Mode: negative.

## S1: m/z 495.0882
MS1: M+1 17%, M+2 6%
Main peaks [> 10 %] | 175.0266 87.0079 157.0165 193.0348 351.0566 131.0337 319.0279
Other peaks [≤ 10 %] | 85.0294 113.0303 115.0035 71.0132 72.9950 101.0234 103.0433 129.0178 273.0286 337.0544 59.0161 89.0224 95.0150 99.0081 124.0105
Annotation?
By mass alone: 115.0035 C4H3O4-, 87.0079 C3H3O3-. Candidate ion formulas, none certain: C12H25N4O13P2- (score 0.09, explains 98%). RT 7.4 min.

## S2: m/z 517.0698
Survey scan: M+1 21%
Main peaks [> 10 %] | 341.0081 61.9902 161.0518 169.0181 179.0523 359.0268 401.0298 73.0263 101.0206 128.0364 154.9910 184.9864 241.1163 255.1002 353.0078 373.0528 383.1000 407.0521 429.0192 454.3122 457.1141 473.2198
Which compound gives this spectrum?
By mass alone: 128.0364 C5H6NO3-. RT 7.4 min.

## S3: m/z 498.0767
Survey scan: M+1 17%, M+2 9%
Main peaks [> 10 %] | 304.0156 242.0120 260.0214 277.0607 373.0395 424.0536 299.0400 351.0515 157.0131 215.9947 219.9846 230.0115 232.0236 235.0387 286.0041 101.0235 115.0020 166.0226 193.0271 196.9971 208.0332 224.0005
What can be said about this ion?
No confident match or formula. RT 7.5 min.

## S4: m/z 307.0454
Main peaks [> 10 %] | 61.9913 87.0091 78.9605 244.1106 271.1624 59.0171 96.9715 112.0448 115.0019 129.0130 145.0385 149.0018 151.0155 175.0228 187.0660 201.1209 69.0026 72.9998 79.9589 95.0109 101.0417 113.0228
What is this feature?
By mass alone: 87.0091 C3H3O3-. RT 7.4 min.

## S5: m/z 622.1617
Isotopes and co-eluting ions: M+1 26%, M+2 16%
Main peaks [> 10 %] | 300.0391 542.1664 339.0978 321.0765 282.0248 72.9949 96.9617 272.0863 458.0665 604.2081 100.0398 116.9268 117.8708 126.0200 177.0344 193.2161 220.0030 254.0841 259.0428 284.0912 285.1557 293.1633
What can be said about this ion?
By mass alone: 72.9949 C2HO3-. Candidate ion formulas, none certain: C25H36NO13S2- (score 0.27, explains 73%). RT 7.4 min.

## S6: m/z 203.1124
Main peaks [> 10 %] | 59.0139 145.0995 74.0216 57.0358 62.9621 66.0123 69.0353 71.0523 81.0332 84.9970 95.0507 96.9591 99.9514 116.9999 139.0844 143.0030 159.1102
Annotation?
By mass alone: 71.0523 C4H7O-, 59.0139 C2H3O2-, 57.0358 C3H5O-. Candidate ion formulas, none certain: C7H15N4O3- (score 0.08, explains 58%). RT 7.5 min.

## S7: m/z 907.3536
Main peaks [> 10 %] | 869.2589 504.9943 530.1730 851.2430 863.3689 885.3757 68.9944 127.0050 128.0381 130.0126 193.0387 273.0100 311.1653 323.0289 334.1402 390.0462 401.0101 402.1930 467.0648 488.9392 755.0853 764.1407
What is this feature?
Losses from the precursor: CO2 to 863.3689. By mass alone: 127.0050 C5H3O4-. RT 7.5 min.

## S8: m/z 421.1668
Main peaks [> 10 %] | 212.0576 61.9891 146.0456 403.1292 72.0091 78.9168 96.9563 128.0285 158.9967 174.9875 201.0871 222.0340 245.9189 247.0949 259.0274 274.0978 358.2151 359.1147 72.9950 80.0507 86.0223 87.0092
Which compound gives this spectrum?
By mass alone: 87.0092 C3H3O3-, 72.9950 C2HO3-, 72.0091 C2H2NO2-. RT 7.5 min.

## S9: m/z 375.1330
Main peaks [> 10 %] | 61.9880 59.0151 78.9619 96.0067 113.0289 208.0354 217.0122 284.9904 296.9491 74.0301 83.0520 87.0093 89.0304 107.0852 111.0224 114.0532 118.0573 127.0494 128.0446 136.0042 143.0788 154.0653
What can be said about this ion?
By mass alone: 87.0093 C3H3O3-, 59.0151 C2H3O2-. The spectrum may be mixed. RT 7.5 min.

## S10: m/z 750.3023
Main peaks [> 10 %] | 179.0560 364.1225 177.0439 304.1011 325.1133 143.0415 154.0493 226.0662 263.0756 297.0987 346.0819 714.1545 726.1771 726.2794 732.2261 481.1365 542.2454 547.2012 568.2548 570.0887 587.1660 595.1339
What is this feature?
Ion formula probably C29H52NO21-. RT 7.4 min.
Peak formulas, by exact mass: 179.0560 C6H11O6-; 297.0987 C14H17O7-; 304.1011 C19H14NO3-; 346.0819 C13H16NO10-; 364.1225 C21H18NO5-; 542.2454 C22H40NO14-; 568.2548 C20H42NO17-
Structure candidates for C29H53NO21 [M-H]-, most likely first: NCCCCCOC1OC(CO)C(OC2OC(CO)C(O)C(O)C2O)C(O)C1OC1OC(CO)C(O)C(O)C1OC1OC(CO)C(O)C(O)C1O 8%; alpha-Manp-(1->2)-Manp-(1->2)-Manp-(1->3)-ManpO[CH2]5NH2, NCCCCCOC1OC(CO)C(O)C(OC2OC(CO)C(O)C(O)C2OC2OC(CO)C(O)C(O)C2OC2OC(CO)C(O)C(O)C2O)C1O 7%; not listed 85%

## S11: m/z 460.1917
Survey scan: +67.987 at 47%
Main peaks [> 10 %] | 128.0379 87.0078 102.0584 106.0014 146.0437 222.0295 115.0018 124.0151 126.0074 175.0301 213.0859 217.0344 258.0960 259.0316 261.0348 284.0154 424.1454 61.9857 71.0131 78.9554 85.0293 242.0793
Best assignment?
By mass alone: 102.0584 C4H8NO2-, 71.0131 C3H3O2-. RT 7.4 min.

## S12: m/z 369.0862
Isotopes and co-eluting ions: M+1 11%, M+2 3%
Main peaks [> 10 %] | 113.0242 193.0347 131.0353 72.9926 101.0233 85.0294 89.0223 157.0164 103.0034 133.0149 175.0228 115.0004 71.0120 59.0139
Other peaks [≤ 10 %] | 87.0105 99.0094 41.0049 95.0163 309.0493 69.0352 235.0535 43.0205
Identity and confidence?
Ion formula probably C13H21O10S-. RT 7.4 min.
Peak formulas, by exact mass: 41.0049 C2HO-; 59.0139 C2H3O2-; 72.9926 C2HO3-; 85.0294 C4H5O2-; 87.0105 C3H3O3-; 95.0163 C2H7O2S-; 99.0094 C4H3O3-; 103.0034 C3H3O4-; 113.0242 C5H5O3-; 131.0353 C5H7O4-; 133.0149 C4H5O5-; 157.0164 C6H5O5-; 175.0228 C10H7OS-; 193.0347 C10H9O2S-

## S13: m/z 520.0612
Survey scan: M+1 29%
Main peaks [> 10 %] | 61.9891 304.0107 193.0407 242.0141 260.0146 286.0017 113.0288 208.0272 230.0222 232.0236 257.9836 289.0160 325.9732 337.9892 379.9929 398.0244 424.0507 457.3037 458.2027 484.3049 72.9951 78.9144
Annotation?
By mass alone: 72.9951 C2HO3-. Candidate ion formulas, none certain: C22H19NO12P- (score 0.10, explains 87%). RT 7.5 min.

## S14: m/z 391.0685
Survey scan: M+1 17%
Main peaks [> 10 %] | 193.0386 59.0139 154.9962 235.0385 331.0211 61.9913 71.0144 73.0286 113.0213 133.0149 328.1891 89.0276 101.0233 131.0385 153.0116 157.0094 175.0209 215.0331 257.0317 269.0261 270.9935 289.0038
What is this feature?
By mass alone: 73.0286 C3H5O2-, 71.0144 C3H3O2-, 59.0139 C2H3O2-. RT 7.4 min.

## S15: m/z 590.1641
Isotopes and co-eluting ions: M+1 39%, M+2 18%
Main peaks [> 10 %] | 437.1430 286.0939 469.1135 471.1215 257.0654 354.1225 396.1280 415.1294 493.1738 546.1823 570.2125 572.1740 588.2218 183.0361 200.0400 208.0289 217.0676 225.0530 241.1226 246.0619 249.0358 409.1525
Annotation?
Losses from the precursor: CO2 to 546.1823. Candidate ion formulas, none certain: C31H28NO11- (score 0.18, explains 74%). RT 7.4 min.

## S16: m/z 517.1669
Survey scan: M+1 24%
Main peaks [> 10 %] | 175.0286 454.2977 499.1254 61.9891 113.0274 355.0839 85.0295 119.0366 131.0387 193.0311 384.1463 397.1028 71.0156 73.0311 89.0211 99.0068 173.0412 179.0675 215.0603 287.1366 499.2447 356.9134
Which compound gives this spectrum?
By mass alone: 73.0311 C3H5O2-, 71.0156 C3H3O2-. RT 7.5 min.

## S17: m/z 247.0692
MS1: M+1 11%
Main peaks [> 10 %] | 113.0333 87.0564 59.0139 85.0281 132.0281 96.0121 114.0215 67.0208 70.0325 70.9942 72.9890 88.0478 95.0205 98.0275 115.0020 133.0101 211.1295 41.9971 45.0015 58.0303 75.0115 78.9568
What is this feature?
By mass alone: 114.0215 C4H4NO3-, 87.0564 C3H7N2O-, 59.0139 C2H3O2-, 58.0303 C2H4NO-. RT 7.4 min.

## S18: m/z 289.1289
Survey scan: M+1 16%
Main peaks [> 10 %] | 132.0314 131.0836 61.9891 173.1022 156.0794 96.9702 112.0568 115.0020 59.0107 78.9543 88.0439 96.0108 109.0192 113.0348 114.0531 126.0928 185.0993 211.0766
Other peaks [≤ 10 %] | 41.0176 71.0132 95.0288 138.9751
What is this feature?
By mass alone: 96.0108 C4H2NO2-, 71.0132 C3H3O2-. RT 7.5 min.

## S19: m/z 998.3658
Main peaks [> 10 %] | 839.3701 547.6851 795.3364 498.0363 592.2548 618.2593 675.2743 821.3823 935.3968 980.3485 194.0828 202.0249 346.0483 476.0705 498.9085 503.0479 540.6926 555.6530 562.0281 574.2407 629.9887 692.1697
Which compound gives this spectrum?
No annotation. RT 7.5 min.

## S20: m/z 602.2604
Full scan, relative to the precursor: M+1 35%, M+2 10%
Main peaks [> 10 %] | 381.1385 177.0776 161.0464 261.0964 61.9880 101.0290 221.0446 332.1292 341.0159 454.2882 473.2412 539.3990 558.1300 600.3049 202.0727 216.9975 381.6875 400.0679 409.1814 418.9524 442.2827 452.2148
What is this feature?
Candidate ion formulas, none certain: C28H44NO11S- (score 0.22, explains 70%). RT 7.4 min.

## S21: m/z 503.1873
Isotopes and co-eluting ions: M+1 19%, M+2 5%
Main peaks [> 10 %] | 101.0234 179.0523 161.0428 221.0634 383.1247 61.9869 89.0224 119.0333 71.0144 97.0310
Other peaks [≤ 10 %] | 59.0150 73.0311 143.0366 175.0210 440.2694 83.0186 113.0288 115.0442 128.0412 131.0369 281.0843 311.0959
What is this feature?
By mass alone: 73.0311 C3H5O2-, 71.0144 C3H3O2-, 59.0150 C2H3O2-. RT 7.4 min.

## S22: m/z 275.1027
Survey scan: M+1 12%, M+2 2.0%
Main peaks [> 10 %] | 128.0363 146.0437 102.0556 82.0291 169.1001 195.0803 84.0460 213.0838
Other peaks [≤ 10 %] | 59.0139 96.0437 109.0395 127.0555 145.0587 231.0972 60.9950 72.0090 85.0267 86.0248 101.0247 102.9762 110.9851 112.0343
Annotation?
Tentatively 2-(1H-indol-3-ylmethylamino)pentanedioic acid, O=C(O)CCC(NCc1c[nH]c2ccccc12)C(=O)O (C14H16N2O4, [M-H]-). Likely class: Carboxylic acids and derivatives. RT 7.4 min.
Peak formulas, by exact mass: 82.0291 C4H4NO-; 84.0460 C4H6NO-; 102.0556 C4H8NO2-; 128.0363 C5H6NO3-; 195.0803 C9H11N2O3- (C5H4O lost)
Structure candidates for C14H16N2O4 [M-H]-, most likely first: 2-(1H-indol-3-ylmethylamino)pentanedioic acid, O=C(O)CCC(NCc1c[nH]c2ccccc12)C(=O)O 54%; not listed 46%

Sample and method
Organism or sample type: Haliotis discus hannai
MS platform: ABI Sciex 5600 TripleTOF
Run details: treatment: 31 °C acute heat for 3 hours; method: negative ion mode, HILIC; acclimation: 30 °C for 62 days; material: hepatopancreas; heat exposure: group H exposure to 31°C for 3hours; chromatography: HILIC; Acquity UPLC BEH Amide (100 x 2.1mm, 1.7µm)
Study: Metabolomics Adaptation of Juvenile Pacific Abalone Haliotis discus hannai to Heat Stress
